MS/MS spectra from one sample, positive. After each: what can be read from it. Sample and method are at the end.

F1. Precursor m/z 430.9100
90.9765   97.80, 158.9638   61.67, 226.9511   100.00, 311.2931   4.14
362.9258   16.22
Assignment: Likely inorganic or metal-containing ion. Estimated probability 0.80. Eluted at 11.3 min.

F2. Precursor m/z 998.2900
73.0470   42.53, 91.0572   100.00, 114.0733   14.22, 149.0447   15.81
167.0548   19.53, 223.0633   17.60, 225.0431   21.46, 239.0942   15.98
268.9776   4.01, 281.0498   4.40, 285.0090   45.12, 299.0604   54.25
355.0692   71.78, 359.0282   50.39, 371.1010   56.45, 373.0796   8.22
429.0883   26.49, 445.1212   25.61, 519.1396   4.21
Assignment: Likely siloxane background ion. Estimated probability 0.95. Eluted at 11.3 min.

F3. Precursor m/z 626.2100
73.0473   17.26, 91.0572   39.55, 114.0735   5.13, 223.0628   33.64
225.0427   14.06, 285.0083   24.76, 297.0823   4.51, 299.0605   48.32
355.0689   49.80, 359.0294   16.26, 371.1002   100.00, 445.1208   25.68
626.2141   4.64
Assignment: Likely siloxane background ion. Estimated probability 0.95. Eluted at 11.3 min.

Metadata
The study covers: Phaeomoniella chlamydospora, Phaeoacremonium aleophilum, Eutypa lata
Instrument: Q Exactive
Study design: Non-targeted metabolomics of extracts from cultures of grapevine trunk disease fungi, aimed at detecting siderophores. Runs include culture extracts, blanks and pooled QC samples.
This injection: material: fungal culture extract
Dataset: Fungal Siderophores
Keywords: Wine, Fungus, Siderophore
